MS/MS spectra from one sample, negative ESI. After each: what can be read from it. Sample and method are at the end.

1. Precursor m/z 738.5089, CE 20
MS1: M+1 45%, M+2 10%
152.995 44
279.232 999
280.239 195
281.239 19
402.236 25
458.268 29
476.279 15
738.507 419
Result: Ion C41H73NO8P-, likely [M-H]- of C41H74NO8P; structure open. Class: Glycerophospholipids. Estimated probability 0.99. RT 211 s.
Fragment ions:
- 738.507 = C41H73NO8P- precursor
- 279.232 = C18H31O2-
- 152.995 = C3H6O5P-

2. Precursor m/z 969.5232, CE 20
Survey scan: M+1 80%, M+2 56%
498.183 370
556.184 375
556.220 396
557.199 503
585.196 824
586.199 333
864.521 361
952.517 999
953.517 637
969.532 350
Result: No annotation. RT 310 s.

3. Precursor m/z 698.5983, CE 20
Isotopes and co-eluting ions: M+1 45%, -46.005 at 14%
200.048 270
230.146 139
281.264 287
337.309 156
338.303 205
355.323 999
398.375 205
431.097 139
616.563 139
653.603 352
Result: The ion is C41H80NO7-. A better scan would help confirm this. Estimated probability 0.98. RT 316 s.
Fragment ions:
- 355.323 = C22H43O3-
- 337.309 = C22H41O2-

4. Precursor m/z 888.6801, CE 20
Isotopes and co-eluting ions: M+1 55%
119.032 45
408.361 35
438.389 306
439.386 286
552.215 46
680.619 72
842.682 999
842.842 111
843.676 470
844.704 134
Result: The ion is C49H94NO12-. RT 320 s.

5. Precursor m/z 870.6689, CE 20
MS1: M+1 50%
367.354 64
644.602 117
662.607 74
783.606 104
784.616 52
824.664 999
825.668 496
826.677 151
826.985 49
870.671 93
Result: The ion is C49H92NO11-. A better scan would help confirm this. Estimated probability 0.97. RT 329 s.
Fragment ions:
- 870.671 = C49H92NO11- precursor
- 826.677 = C48H92NO9- (CO2 lost)
- 824.664 = C48H90NO9- (CH2O2 lost)
- 783.606 = C48H81NO7-•
- 662.607 = C42H80NO4-
- 644.602 = C42H78NO3-

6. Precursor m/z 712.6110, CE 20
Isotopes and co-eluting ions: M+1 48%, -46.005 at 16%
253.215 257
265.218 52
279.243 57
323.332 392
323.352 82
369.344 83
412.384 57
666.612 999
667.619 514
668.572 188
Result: The ion is C42H82NO7-. A better scan would help confirm this. RT 329 s.

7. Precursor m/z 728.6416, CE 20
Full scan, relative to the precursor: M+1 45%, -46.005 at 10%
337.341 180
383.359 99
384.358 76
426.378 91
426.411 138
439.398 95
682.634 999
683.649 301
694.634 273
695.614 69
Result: The ion is C43H86NO7-. Class: Sphingolipids. A better scan would help confirm this. Estimated probability 0.94. RT 355 s.
Fragment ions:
- 682.634 = C42H84NO5- (CH2O2 lost)

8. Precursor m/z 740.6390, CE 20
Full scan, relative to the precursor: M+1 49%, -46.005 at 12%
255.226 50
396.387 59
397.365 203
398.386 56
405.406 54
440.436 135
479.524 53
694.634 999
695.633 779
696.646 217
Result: The ion is C44H86NO7-. A better scan would help confirm this. RT 359 s.

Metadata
Listed for the study as a whole: Arabidopsis thaliana, Oryza sativa, Solanum melongena, blank sample
MS platform: Waters XEVO-G2QTOF
Dataset: A lipidome atlas in MS-DIAL 4 (Plants study)
